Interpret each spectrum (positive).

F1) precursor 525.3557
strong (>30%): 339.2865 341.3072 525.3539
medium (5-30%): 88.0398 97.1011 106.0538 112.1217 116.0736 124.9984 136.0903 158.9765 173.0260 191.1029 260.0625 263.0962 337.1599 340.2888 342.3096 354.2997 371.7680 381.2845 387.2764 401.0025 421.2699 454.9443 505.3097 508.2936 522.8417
By mass alone: 97.1011 C7H13+, 88.0398 C3H6NO2+. Elutes at 400 s.

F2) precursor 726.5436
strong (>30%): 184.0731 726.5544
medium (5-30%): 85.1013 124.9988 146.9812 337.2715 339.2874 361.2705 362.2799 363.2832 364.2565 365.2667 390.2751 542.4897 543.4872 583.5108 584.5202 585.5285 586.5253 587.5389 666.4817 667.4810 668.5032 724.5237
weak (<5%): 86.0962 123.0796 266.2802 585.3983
Ion formula probably C41H77NO7P+. Likely class: Glycerophospholipids. Elutes at 409 s.
Peak formulas, by exact mass: 85.1013 = C6H13+ | 86.0962 = C5H12N+ | 123.0796 = C8H11O+ | 124.9988 = C2H6O4P+ | 184.0731 = C5H15NO4P+ | 337.2715 = C21H37O3+ | 339.2874 = C21H39O3+ | 362.2799 = C19H41NO3P+ | 365.2667 = C22H37O4+ | 390.2751 = C20H41NO4P+ | 543.4872 = C33H68O3P+ loss of C8H9NO4 | 583.5108 = C39H67O3+ loss of C2H10NO4P | 584.5202 = C35H71NO3P+ loss of C6H6O4 | 585.5285 = C39H69O3+ loss of C2H8NO4P | 587.5389 = C39H71O3+ loss of C2H6NO4P | 666.4817 = C38H69NO6P+ loss of C3H8O | 668.5032 = C38H71NO6P+ loss of C3H6O

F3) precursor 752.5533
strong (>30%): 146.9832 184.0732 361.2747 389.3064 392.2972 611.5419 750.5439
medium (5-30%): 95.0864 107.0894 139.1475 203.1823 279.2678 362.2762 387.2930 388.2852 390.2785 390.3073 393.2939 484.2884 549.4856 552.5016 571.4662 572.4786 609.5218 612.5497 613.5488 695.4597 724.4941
Ion formula probably C43H79NO7P+. A better scan would help confirm this. Elutes at 413 s.
Peak formulas, by exact mass: 95.0864 = C7H11+ | 139.1475 = C10H19+ | 146.9832 = C4H4O4P+ | 184.0732 = C5H15NO4P+ | 279.2678 = C19H35O+ | 361.2747 = C23H37O3+ | 388.2852 = C24H38NO3+ | 389.3064 = C25H41O3+ | 392.2972 = C27H38NO+ | 549.4856 = C35H65O4+ | 552.5016 = C34H66NO4+ | 611.5419 = C41H71O3+ loss of C2H8NO4P | 612.5497 = C37H75NO3P+ loss of C6H4O4

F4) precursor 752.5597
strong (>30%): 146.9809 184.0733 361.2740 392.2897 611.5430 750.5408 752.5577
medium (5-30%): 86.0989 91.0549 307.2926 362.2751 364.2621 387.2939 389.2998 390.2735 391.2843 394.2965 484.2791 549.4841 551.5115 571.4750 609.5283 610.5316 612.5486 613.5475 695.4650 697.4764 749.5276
Ion formula probably C43H79NO7P+. Likely class: Glycerophospholipids. Elutes at 416 s.
Peak formulas, by exact mass: 91.0549 = C7H7+ | 184.0733 = C5H15NO4P+ | 361.2740 = C23H37O3+ | 391.2843 = C24H39O4+ | 392.2897 = C20H43NO4P+ | 484.2791 = C25H43NO6P+ | 609.5283 = C41H69O3+ loss of C2H10NO4P | 610.5316 = C37H73NO3P+ loss of C6H6O4 | 611.5430 = C41H71O3+ loss of C2H8NO4P | 752.5577 = C43H79NO7P+ (precursor)

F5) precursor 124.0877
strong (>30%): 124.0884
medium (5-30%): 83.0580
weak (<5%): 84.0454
Ion formula probably C6H10N3+. A better scan would help confirm this. Elutes at 472 s.

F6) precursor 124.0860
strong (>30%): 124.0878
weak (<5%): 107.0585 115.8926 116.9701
Composition C6H10N3+; not identified further. A better scan would help confirm this. Elutes at 475 s.

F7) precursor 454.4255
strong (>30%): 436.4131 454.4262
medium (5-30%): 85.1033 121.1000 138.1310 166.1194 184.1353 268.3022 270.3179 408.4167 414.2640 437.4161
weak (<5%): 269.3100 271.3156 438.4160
Composition C28H56NO3+; not identified further. A better scan would help confirm this. Elutes at 493 s.
Peak formulas, by exact mass: 121.1000 = C9H13+ | 268.3022 = C18H38N+ loss of C10H18O3 | 436.4131 = C28H54NO2+ loss of H2O | 454.4262 = C28H56NO3+ (precursor)

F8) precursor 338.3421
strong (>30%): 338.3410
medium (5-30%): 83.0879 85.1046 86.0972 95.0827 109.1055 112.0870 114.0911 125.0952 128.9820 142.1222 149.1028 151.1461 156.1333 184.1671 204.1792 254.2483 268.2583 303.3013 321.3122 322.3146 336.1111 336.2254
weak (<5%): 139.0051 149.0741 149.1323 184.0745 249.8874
Composition C22H44NO+; not identified further. Elutes at 495 s.

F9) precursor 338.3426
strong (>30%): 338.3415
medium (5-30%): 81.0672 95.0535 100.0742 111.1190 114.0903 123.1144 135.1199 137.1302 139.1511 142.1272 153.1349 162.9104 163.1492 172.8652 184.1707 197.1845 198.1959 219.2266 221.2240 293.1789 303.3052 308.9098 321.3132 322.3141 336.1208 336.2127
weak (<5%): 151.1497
Composition C22H44NO+; not identified further. Elutes at 497 s.

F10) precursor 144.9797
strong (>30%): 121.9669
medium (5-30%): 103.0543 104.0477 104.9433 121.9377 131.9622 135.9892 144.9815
Likely inorganic or metal-containing ion. A better scan would help confirm this. Elutes at 498 s.

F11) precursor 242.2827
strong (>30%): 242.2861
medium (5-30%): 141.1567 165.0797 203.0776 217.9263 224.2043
Ion formula probably C16H36N+. A better scan would help confirm this. Elutes at 510 s.

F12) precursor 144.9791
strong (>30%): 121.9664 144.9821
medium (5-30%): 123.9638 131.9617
Likely inorganic or metal-containing ion. Elutes at 519 s.

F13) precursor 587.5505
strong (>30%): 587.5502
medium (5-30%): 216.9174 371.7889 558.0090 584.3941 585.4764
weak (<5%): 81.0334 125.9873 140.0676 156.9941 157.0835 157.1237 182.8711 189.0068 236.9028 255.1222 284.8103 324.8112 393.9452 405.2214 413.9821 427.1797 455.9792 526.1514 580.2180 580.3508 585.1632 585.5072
Ion formula probably C36H72N2NaO2+. Another ion of the same compound would help confirm this. Elutes at 519 s.

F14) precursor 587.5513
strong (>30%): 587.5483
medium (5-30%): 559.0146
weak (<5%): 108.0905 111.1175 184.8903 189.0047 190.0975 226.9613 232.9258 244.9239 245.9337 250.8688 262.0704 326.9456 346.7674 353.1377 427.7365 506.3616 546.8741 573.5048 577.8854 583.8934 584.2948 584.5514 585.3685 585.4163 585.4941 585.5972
Ion formula probably C36H72N2NaO2+. Another ion of the same compound would help confirm this. Elutes at 520 s.

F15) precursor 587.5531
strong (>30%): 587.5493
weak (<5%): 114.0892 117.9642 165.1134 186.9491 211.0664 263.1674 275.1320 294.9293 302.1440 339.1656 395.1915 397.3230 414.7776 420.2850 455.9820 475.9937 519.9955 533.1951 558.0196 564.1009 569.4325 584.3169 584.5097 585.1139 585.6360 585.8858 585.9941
Ion formula probably C36H72N2NaO2+. Another ion of the same compound would help confirm this. Elutes at 521 s.

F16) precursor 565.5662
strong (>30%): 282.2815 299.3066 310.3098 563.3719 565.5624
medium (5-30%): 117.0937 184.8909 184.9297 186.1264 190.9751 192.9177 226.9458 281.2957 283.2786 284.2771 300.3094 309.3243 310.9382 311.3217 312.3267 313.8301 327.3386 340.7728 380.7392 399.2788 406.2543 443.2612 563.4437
Ion formula probably C36H73N2O2+. Elutes at 523 s.
Structure candidates for C36H72N2O2 [M+H]+, most likely first: 0.29 N-[2-(hexadecanoylamino)ethyl]octadecanamide, CCCCCCCCCCCCCCCCCC(=O)NCCNC(=O)CCCCCCCCCCCCCCC | 0.09 N-[4-(hexadecanoylamino)butyl]hexadecanamide, CCCCCCCCCCCCCCCC(=O)NCCCCNC(=O)CCCCCCCCCCCCCCC | 0.62 other
Peak formulas, by exact mass: 281.2957 = C18H37N2+ | 282.2815 = C18H36NO+ | 299.3066 = C18H39N2O+ | 309.3243 = C20H41N2+ | 310.3098 = C20H40NO+ | 327.3386 = C20H43N2O+ | 565.5624 = C36H73N2O2+ (precursor)

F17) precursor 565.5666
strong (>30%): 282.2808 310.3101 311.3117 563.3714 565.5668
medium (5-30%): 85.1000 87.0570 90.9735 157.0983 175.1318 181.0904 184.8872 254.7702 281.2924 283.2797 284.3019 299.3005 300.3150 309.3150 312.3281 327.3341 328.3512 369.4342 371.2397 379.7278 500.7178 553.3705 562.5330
Ion formula probably C36H73N2O2+. Elutes at 524 s.

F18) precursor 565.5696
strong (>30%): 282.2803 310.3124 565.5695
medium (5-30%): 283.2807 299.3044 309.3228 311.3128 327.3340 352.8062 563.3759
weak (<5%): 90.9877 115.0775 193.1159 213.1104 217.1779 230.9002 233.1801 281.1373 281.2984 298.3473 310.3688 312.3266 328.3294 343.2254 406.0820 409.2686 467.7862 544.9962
Likely N-[2-(hexadecanoylamino)ethyl]octadecanamide, CCCCCCCCCCCCCCCCCC(=O)NCCNC(=O)CCCCCCCCCCCCCCC or a close isomer (C36H72N2O2, [M+H]+). Likely class: Fatty Acyls. A better scan would help confirm this. Elutes at 525 s.
Structure candidates for C36H72N2O2 [M+H]+, most likely first: 0.74 N-[2-(hexadecanoylamino)ethyl]octadecanamide, CCCCCCCCCCCCCCCCCC(=O)NCCNC(=O)CCCCCCCCCCCCCCC | 0.26 other
Peak formulas, by exact mass: 282.2803 = C18H36NO+ | 298.3473 = C20H44N+ | 299.3044 = C18H39N2O+ | 310.3124 = C20H40NO+ | 312.3266 = C20H42NO+ | 565.5695 = C36H73N2O2+ (precursor)

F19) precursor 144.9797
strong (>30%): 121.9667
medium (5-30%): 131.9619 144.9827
Likely inorganic or metal-containing ion. Elutes at 526 s.

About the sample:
Mass spectrometer: impact
Run type: standard
Method: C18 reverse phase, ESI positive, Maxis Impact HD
Study: Malawi Legume Study
